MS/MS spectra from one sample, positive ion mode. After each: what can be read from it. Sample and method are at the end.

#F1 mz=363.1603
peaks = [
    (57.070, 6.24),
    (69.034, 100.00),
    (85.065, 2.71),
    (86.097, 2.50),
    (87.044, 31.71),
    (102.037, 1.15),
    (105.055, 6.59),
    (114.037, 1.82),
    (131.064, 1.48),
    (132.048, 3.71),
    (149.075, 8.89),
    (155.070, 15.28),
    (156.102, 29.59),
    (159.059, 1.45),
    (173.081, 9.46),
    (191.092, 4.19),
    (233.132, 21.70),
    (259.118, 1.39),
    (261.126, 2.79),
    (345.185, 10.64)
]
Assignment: By mass alone: 156.102 C8H14NO2+, 155.070 C8H11O3+, 105.055 C4H9O3+, 87.044 C4H7O2+, 69.034 C4H5O+, 57.070 C4H9+. No formula scored well. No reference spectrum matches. Retention 7.8 min.

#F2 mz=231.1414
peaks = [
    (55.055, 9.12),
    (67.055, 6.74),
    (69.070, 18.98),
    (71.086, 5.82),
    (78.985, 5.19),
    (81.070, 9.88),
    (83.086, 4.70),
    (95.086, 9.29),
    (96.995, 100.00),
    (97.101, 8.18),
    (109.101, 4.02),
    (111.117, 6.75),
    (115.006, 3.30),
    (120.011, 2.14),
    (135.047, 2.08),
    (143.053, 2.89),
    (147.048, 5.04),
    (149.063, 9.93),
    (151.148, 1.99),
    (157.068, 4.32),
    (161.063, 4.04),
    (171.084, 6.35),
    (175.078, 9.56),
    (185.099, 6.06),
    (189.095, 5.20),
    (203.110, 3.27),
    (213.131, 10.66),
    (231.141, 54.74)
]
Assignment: Ion formula probably C12H23O2S+. This spectrum alone may not be enough to confirm it. Much of the strong signal is not assigned to this ion. Retention 7.8 min.

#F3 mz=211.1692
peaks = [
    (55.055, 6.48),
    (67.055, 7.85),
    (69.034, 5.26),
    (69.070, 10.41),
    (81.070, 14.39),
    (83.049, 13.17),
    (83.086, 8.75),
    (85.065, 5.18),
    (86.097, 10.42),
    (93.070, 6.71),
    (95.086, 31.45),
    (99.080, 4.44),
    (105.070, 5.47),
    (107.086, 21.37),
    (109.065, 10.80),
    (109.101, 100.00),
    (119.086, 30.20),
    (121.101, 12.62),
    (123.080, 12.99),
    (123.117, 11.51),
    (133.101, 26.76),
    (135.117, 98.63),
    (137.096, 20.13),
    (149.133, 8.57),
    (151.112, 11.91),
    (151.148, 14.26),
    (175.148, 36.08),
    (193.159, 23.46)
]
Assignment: Precursor loses H2O to 193.159, 2 H2O to 175.148, C2H4O2 to 151.148. By mass alone: 151.148 C11H19+, 151.112 C10H15O+, 149.133 C11H17+, 137.096 C9H13O+, 135.117 C10H15+, 123.117 C9H15+, 123.080 C8H11O+, 121.101 C9H13+, 109.101 C8H13+, 109.065 C7H9O+, 107.086 C8H11+, 95.086 C7H11+, 93.070 C7H9+, 85.065 C5H9O+, 83.086 C6H11+, 83.049 C5H7O+, 81.070 C6H9+, 69.070 C5H9+, 69.034 C4H5O+, 67.055 C5H7+, 55.055 C4H7+. No formula scored well. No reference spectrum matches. Retention 7.9 min.

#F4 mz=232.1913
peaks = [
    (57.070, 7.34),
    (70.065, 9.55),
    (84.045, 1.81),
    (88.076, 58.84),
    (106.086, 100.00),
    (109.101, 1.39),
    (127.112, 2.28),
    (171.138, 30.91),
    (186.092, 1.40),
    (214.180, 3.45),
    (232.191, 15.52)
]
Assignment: [M+H]+ of C12H25NO3, probably N,N-bis(2-hydroxyethyl)octanamide, CCCCCCCC(=O)N(CCO)CCO. Likely class: Fatty Acyls. Retention 8.0 min.
Chance of each structure for C12H25NO3 [M+H]+: N,N-bis(2-hydroxyethyl)octanamide, CCCCCCCC(=O)N(CCO)CCO (0.78) | something else (0.22)
Peaks: 57.070 C4H9+ (*CCCC) | 70.065 C4H8N+ | 88.076 C4H10NO+ | 106.086 C4H12NO2+ (*N(CCO)CCO) | 171.138 C10H19O2+ | 232.191 precursor

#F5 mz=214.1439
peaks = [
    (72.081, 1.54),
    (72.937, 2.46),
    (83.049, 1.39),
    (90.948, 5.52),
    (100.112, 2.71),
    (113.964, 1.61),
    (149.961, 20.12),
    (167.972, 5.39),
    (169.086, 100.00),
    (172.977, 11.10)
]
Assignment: Ion formula probably C11H20NO3+. This ion alone may not settle the call. Retention 8.2 min.
Peaks: 169.086 C9H13O3+

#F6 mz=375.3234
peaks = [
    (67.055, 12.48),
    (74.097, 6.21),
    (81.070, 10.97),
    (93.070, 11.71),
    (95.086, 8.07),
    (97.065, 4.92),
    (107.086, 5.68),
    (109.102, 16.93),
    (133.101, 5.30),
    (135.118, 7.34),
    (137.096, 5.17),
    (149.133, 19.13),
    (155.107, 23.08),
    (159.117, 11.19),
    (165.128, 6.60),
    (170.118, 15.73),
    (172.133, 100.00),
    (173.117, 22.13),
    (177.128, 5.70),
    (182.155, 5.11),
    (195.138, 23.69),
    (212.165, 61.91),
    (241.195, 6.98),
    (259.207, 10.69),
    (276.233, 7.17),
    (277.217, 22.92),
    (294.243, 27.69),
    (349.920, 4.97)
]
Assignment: By mass alone: 172.133 C9H18NO2+, 170.118 C9H16NO2+, 165.128 C11H17O+, 159.117 C12H15+, 155.107 C9H15O2+, 149.133 C11H17+, 137.096 C9H13O+, 135.118 C10H15+, 133.101 C10H13+, 109.102 C8H13+, 107.086 C8H11+, 95.086 C7H11+, 93.070 C7H9+, 81.070 C6H9+, 74.097 C4H12N+, 67.055 C5H7+. No formula scored well. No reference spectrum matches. Retention 8.2 min.

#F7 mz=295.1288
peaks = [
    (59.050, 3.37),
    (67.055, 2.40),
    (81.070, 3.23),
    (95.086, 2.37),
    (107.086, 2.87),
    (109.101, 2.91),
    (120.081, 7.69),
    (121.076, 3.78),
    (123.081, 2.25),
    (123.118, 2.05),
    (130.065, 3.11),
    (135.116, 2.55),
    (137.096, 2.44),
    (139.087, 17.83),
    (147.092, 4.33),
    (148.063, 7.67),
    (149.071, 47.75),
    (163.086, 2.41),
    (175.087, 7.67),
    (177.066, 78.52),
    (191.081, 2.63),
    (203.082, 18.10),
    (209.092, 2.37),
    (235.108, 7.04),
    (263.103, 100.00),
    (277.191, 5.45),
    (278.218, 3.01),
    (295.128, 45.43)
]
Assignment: Precursor loses CH4O to 263.103, C6H10O4 to 149.071. By mass alone: 139.087 C7H11N2O+, 120.081 C8H10N+. Formula candidates: C14H19N2O5+ 0.44. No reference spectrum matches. Retention 8.3 min.

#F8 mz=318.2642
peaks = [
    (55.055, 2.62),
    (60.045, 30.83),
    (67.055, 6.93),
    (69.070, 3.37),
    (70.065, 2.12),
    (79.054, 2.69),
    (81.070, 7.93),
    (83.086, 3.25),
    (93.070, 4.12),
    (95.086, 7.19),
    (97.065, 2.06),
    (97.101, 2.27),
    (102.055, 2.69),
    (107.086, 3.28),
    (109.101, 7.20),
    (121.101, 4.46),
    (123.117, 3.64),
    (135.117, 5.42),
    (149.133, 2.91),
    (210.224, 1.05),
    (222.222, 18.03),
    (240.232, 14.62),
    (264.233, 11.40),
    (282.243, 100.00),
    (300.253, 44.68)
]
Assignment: A weak lead: Cer 17:0;O3, C17H35NO4, [M+H]+. Retention 8.4 min.
Peaks: 60.045 C2H6NO+ | 67.055 C5H7+ | 81.070 C6H9+ | 93.070 C7H9+ | 95.086 C7H11+ | 109.101 C8H13+ | 121.101 C9H13+ | 135.117 C10H15+ | 222.222 C15H28N+ | 240.232 C15H30NO+ | 264.233 C17H30NO+ | 282.243 C17H32NO2+ | 300.253 C17H34NO3+

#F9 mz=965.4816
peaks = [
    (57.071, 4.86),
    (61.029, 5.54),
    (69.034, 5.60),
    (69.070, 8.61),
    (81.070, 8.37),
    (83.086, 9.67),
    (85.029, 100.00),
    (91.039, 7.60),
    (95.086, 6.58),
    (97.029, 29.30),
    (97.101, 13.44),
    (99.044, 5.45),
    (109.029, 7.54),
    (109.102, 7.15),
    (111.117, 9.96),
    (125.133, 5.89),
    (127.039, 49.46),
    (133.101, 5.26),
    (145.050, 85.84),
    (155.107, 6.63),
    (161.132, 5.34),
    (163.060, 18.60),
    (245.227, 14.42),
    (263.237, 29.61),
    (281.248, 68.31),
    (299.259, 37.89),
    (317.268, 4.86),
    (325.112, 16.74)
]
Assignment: Ion formula probably C42H77O24+. This ion alone may not settle the call. Retention 8.5 min.
Peaks: 57.071 C4H9+ | 61.029 C2H5O2+ | 69.034 C4H5O+ | 69.070 C5H9+ | 81.070 C6H9+ | 83.086 C6H11+ | 85.029 C4H5O2+ | 91.039 C3H7O3+ | 95.086 C7H11+ | 97.029 C5H5O2+ | 97.101 C7H13+ | 99.044 C5H7O2+ | 109.029 C6H5O2+ | 109.102 C8H13+ | 111.117 C8H15+ | 125.133 C9H17+ | 127.039 C6H7O3+ | 133.101 C10H13+ | 145.050 C6H9O4+ | 155.107 C9H15O2+ | 161.132 C12H17+ | 163.060 C6H11O5+ | 245.227 C18H29+ | 263.237 C18H31O+ | 281.248 C18H33O2+ | 299.259 C18H35O3+ | 317.268 C18H37O4+ | 325.112 C12H21O10+

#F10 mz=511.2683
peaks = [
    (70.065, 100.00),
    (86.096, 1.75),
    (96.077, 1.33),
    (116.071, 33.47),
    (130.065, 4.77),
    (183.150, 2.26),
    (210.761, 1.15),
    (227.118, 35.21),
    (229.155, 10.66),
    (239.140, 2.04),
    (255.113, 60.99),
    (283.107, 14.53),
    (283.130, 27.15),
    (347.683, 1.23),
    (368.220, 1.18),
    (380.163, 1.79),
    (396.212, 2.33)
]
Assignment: By mass alone: 116.071 C5H10NO2+, 70.065 C4H8N+. Often a marker: 70.065 (proline immonium); isomers are possible. No formula scored well. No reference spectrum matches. Retention 8.6 min.

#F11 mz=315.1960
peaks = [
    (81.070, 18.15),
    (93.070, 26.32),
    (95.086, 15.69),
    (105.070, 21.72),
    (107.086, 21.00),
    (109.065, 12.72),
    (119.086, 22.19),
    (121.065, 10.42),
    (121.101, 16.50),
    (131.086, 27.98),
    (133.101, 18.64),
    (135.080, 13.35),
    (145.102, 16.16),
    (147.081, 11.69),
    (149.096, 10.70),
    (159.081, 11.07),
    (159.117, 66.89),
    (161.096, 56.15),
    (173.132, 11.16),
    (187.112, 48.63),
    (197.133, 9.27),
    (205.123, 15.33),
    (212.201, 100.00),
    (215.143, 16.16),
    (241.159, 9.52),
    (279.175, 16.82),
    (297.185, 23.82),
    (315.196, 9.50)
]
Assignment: The ion is C20H27O3+. Retention 8.6 min.
Peaks: 81.070 C6H9+ | 93.070 C7H9+ | 95.086 C7H11+ | 105.070 C8H9+ | 107.086 C8H11+ | 109.065 C7H9O+ | 119.086 C9H11+ | 121.065 C8H9O+ | 121.101 C9H13+ | 131.086 C10H11+ | 133.101 C10H13+ | 135.080 C9H11O+ | 145.102 C11H13+ | 147.081 C10H11O+ | 149.096 C10H13O+ | 159.081 C11H11O+ | 159.117 C12H15+ | 161.096 C11H13O+ | 173.132 C13H17+ | 187.112 C13H15O+ | 197.133 C15H17+ | 205.123 C13H17O2+ | 215.143 C15H19O+ | 241.159 C17H21O+ | 279.175 C20H23O+ | 297.185 C20H25O2+ | 315.196 precursor

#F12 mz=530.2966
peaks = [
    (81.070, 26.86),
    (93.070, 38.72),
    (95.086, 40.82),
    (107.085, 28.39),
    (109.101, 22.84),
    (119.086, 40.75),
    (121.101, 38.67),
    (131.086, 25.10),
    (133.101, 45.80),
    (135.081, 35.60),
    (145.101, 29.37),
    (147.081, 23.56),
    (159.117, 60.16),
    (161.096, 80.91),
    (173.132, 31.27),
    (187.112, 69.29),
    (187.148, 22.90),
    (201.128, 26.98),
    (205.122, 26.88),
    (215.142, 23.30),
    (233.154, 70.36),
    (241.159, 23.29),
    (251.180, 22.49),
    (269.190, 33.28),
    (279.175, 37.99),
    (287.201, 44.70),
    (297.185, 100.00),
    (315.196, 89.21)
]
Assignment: Ion formula probably C26H44NO10+. Retention 8.6 min.
Peaks: 81.070 C6H9+ | 93.070 C7H9+ | 95.086 C7H11+ | 107.085 C8H11+ | 109.101 C8H13+ | 119.086 C9H11+ | 121.101 C9H13+ | 131.086 C10H11+ | 133.101 C10H13+ | 135.081 C9H11O+ | 145.101 C11H13+ | 147.081 C10H11O+ | 159.117 C12H15+ | 161.096 C11H13O+ | 173.132 C13H17+ | 187.112 C13H15O+ | 187.148 C14H19+ | 201.128 C14H17O+ | 205.122 C13H17O2+ | 233.154 C15H21O2+ | 241.159 C17H21O+ | 251.180 C19H23+ | 269.190 C19H25O+ | 279.175 C20H23O+ | 287.201 C19H27O2+

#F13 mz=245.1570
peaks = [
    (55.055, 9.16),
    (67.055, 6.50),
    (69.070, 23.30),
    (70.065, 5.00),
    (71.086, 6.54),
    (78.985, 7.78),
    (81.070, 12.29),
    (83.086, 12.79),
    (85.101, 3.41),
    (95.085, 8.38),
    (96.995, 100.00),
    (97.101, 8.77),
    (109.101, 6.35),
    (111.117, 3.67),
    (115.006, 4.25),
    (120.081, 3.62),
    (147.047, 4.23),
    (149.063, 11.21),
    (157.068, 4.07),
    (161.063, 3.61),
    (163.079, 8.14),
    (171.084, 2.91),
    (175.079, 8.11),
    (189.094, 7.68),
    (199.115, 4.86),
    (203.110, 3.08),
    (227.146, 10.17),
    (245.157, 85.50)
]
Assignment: Precursor loses H2O to 227.146. By mass alone: 109.101 C8H13+, 97.101 C7H13+, 95.085 C7H11+, 83.086 C6H11+, 81.070 C6H9+, 71.086 C5H11+, 69.070 C5H9+, 67.055 C5H7+, 55.055 C4H7+. No formula scored well. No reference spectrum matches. Retention 8.6 min.

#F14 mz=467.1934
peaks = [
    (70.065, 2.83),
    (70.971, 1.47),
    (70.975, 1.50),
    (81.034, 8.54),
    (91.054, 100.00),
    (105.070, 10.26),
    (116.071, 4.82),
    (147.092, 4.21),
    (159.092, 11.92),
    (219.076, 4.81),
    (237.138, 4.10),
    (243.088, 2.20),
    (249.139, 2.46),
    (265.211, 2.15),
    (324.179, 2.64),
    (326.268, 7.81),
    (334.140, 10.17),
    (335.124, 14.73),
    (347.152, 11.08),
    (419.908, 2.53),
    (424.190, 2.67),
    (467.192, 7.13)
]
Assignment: Likely formula C24H26N4O6 ([M+H]+, ion C24H27N4O6+). Retention 8.7 min.
Chance of each structure for C24H26N4O6 [M+H]+: Cc1cc2nc3c(=O)n(Cc4ccccc4)c(=O)nc-3n(CC(O)C(O)C(O)CO)c2cc1C (0.30) | something else (0.70)
Peaks: 81.034 C5H5O+ | 91.054 C7H7+ | 105.070 C8H9+ | 116.071 C5H10NO2+ | 147.092 C9H11N2+ | 159.092 C10H11N2+ | 219.076 C11H11N2O3+ | 237.138 C16H17N2+ | 334.140 C16H20N3O5+ | 335.124 C16H19N2O6+ | 347.152 C22H21NO3+• | 467.192 precursor

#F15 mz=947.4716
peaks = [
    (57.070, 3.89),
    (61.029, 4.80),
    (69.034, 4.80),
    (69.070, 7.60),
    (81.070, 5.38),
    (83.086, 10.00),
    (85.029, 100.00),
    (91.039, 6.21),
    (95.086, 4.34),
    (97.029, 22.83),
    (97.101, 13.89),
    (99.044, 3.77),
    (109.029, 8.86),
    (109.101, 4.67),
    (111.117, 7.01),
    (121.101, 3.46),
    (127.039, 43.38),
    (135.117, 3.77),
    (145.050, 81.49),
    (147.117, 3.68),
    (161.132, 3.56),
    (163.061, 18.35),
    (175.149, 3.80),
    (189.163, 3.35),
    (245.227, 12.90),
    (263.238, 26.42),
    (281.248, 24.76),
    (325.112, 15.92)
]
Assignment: Ion formula probably C42H75O23+. Retention 8.7 min.
Peaks: 61.029 C2H5O2+ | 69.034 C4H5O+ | 69.070 C5H9+ | 81.070 C6H9+ | 83.086 C6H11+ | 85.029 C4H5O2+ | 91.039 C3H7O3+ | 95.086 C7H11+ | 97.029 C5H5O2+ | 97.101 C7H13+ | 109.029 C6H5O2+ | 109.101 C8H13+ | 111.117 C8H15+ | 127.039 C6H7O3+ | 145.050 C6H9O4+ | 163.061 C6H11O5+ | 245.227 C18H29+ | 263.238 C18H31O+ | 281.248 C18H33O2+ | 325.112 C12H21O10+

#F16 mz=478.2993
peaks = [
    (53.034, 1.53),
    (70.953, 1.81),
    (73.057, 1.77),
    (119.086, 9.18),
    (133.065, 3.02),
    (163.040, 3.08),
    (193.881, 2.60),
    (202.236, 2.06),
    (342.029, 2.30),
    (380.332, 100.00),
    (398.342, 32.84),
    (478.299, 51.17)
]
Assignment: Likely formula C27H43NO4S ([M+H]+, ion C27H44NO4S+). Retention 8.7 min.
Peaks: 119.086 C9H11+ | 380.332 C27H42N+ | 398.342 C27H44NO+ | 478.299 precursor

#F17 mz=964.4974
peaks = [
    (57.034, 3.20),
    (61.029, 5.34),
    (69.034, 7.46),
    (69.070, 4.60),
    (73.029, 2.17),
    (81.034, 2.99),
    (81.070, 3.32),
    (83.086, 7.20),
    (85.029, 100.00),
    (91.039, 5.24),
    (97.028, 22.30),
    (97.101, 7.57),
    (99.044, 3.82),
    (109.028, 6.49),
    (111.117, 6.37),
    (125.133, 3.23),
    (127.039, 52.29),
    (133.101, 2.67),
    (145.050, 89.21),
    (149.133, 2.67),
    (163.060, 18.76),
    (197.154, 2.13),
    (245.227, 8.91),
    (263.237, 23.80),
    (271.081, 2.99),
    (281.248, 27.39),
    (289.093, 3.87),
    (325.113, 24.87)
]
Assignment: Ion formula probably C42H78NO23+. This ion alone may not settle the call. Retention 8.7 min.
Peaks: 61.029 C2H5O2+ | 69.034 C4H5O+ | 69.070 C5H9+ | 83.086 C6H11+ | 85.029 C4H5O2+ | 91.039 C3H7O3+ | 97.028 C5H5O2+ | 97.101 C7H13+ | 109.028 C6H5O2+ | 111.117 C8H15+ | 127.039 C6H7O3+ | 145.050 C6H9O4+ | 163.060 C6H11O5+ | 245.227 C18H29+ | 263.237 C18H31O+ | 281.248 C18H33O2+ | 325.113 C12H21O10+

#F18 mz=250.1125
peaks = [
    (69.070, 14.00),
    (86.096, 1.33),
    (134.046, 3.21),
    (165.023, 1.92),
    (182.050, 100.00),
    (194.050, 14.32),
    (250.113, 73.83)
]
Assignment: Tentatively N-(3-methylbut-2-enyl)-2-methylsulfanyl-7H-purin-6-amine, CSc1nc(NCC=C(C)C)c2[nH]cnc2n1 (C11H15N5S, [M+H]+). Retention 8.9 min.
Chance of each structure for C11H15N5S [M+H]+: N-(3-methylbut-2-enyl)-2-methylsulfanyl-7H-purin-6-amine, CSc1nc(NCC=C(C)C)c2[nH]cnc2n1 (0.62) | something else (0.38)
Peaks: 69.070 C5H9+ | 182.050 C6H8N5S+ | 194.050 C7H8N5S+ | 250.113 precursor

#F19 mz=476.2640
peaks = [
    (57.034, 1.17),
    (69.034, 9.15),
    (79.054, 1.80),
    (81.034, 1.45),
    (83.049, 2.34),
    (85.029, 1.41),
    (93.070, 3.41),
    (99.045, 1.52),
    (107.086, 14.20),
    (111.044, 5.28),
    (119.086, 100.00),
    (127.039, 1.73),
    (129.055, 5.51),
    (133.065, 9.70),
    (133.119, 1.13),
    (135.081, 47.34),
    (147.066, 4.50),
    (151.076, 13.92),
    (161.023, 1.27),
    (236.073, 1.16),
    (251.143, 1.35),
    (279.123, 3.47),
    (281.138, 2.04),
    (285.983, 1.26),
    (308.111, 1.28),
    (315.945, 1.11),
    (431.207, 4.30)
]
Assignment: Ion formula probably C26H38NO7+. Retention 9.1 min.
Peaks: 69.034 C4H5O+ | 107.086 C8H11+ | 111.044 C6H7O2+ | 119.086 C9H11+ | 129.055 C6H9O3+ | 133.065 C9H9O+ | 135.081 C9H11O+ | 147.066 C6H11O4+ | 151.076 C9H11O2+ | 431.207 C24H31O7+

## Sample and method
Sample origin: Bacteroides thetaiotaomicron
Instrument: Q Exactive
Sample: time: 72 h; method: C18 reverse phase, positive mode, Q Exactive; treatment: Fries extract; strain: VPI-5482; medium: PSB; extract: C18 SPE, methanol-water (1:1)
Data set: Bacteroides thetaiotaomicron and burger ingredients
